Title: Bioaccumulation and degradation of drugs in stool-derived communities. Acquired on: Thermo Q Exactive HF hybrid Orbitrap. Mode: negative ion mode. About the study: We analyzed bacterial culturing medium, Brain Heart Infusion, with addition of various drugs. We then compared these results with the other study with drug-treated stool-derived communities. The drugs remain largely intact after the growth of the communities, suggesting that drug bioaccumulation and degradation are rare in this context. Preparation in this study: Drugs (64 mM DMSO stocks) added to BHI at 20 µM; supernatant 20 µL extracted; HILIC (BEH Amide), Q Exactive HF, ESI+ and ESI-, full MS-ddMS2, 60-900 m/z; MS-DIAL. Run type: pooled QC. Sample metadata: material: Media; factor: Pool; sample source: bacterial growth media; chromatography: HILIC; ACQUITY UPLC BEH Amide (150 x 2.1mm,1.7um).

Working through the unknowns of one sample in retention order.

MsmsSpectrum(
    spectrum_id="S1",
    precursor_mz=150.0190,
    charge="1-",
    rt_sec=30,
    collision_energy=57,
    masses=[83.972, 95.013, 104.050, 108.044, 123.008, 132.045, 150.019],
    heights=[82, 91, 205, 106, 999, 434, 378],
    assignment=["", "C5H3O2-", "", "", "", "", "C7H4NO3- precursor"]
)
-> Ion formula C7H4NO3-; adduct and structure open. This scan alone may not settle the call. (p = 0.91).
Structure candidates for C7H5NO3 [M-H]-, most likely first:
(2,6-dihydroxyphenyl) cyanate, N#COc1c(O)cccc1O (22%)
1,2-benzoxazole-6,7-diol, Oc1ccc2cnoc2c1O (6%)
1,2-benzoxazole-4,7-diol, Oc1ccc(O)c2oncc12 (5%)
something else (67%)

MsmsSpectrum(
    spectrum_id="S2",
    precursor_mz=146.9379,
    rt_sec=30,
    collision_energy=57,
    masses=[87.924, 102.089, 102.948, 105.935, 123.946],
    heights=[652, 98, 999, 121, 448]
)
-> Reads as iron adduct ion (FeC2H3O4-). (p = 0.96)

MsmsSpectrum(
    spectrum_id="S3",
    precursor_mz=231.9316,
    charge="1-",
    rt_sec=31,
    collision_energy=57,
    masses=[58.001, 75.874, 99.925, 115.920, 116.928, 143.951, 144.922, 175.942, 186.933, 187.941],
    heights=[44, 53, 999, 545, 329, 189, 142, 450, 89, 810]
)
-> Likely inorganic or metal-containing ion. (p = 0.80)

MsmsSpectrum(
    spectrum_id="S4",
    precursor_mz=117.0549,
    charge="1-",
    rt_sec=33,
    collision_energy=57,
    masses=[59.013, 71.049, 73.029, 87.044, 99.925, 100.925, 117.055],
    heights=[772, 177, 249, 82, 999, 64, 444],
    assignment=["C2H3O2-", "C4H7O-", "C3H5O2-", "C4H7O2-", "", "", "C5H9O3- precursor"]
)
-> Ion formula C5H9O3-; adduct and structure open. (p = 0.92)

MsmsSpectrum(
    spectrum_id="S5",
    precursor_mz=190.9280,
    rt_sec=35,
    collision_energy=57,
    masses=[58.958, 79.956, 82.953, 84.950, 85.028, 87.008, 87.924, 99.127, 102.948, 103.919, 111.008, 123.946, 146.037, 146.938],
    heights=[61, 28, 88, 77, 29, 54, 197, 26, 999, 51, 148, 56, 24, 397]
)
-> Likely inorganic or metal-containing ion. (p = 0.80)

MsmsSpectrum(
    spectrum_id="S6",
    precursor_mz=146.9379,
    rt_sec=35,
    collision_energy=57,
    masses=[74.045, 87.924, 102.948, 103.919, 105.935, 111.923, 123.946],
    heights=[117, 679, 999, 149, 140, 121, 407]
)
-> Reads as iron adduct ion (FeC2H3O4-). (p = 0.96)

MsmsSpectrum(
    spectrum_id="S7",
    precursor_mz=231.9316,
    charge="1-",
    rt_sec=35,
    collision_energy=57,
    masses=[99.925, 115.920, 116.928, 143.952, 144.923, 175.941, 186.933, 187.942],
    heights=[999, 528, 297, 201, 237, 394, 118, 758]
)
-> Likely inorganic or metal-containing ion. (p = 0.80)

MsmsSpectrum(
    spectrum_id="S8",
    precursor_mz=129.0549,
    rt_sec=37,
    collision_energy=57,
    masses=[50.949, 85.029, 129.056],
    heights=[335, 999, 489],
    assignment=["", "C4H5O2-", "C6H9O3- precursor"]
)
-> Likely formula C6H10O3 ([M-H]-, ion C6H9O3-). This scan alone may not settle the call. (p = 0.77).
Structure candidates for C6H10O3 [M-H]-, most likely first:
2-Oxohexanoic acid, CCCCC(=O)C(=O)O (26%)
4-methyl-2-oxopentanoic acid, CC(C)CC(=O)C(=O)O (4%)
something else (70%)

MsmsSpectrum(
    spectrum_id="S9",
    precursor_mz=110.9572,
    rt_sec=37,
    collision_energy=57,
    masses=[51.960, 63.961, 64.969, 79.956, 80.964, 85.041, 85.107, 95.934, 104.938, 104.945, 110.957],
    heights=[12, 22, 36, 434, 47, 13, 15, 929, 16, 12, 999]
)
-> Tentatively (sulfanylsulfonyl)methane, CS(=O)(=O)S (CH4O2S2, [M-H]-). (p = 0.53).
Structure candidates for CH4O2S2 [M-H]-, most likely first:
(sulfanylsulfonyl)methane, CS(=O)(=O)S (53%)
sulfinosulfanylmethane, CSS(=O)O (14%)
something else (33%)

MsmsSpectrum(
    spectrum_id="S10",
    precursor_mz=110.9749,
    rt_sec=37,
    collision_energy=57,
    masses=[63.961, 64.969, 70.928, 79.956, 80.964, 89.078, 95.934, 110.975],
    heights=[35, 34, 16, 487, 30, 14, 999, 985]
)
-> Likely inorganic or metal-containing ion. (p = 0.80) The spectrum may be mixed.

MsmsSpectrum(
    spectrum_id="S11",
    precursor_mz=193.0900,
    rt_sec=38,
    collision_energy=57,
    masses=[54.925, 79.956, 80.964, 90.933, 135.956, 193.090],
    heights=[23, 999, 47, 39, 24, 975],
    assignment=["", "", "HO3S-", "", "", "C8H17O3S- precursor"]
)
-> Tentatively octane-1-sulfonic acid, CCCCCCCCS(=O)(=O)O (C8H18O3S, [M-H]-). Likely class: Organic sulfonic acids and derivatives. (p = 0.66).
Structure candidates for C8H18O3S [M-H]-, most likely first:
octane-1-sulfonic acid, CCCCCCCCS(=O)(=O)O (66%)
something else (34%)

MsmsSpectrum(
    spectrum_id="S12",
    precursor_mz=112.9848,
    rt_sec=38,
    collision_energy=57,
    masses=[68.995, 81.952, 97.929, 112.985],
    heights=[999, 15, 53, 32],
    assignment=["CF3-", "", "", "C2F3O2- precursor"]
)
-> [M-H]- of C2HF3O2, probably Trifluoroacetic acid, O=C(O)C(F)(F)F. Likely class: Carboxylic acids and derivatives. (p = 0.82).
Structure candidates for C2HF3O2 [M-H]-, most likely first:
Trifluoroacetic acid, O=C(O)C(F)(F)F (82%)
something else (18%)

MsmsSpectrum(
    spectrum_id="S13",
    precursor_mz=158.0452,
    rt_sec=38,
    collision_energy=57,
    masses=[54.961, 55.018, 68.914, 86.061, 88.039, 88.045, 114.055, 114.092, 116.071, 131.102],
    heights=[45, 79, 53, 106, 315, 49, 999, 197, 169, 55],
    assignment=["", "C3H3O-", "", "C4H8NO-", "C3H6NO2-", "", "C5H8NO2-", "", "", ""]
)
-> Likely formula C6H9NO4 ([M-H]-, ion C6H8NO4-). (p = 0.81).
Structure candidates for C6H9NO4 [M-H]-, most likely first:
2-(2-oxopropanoylamino)propanoic acid, CC(=O)C(=O)NC(C)C(=O)O (30%)
something else (70%)

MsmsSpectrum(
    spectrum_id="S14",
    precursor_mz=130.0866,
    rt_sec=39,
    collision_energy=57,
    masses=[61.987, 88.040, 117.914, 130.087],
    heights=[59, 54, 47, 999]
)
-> Best ion formula, uncertain: C6H12NO2-.

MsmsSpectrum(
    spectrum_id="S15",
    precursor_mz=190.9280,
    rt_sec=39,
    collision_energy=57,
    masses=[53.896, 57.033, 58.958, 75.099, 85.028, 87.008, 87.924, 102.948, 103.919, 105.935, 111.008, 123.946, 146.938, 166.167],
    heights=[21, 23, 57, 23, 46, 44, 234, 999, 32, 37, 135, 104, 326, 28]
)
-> Likely inorganic or metal-containing ion. (p = 0.80)

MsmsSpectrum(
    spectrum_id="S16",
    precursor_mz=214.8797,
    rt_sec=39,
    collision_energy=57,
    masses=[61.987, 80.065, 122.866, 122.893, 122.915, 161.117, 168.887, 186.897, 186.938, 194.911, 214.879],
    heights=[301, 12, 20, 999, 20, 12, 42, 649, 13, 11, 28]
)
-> Likely inorganic or metal-containing ion. (p = 0.80)
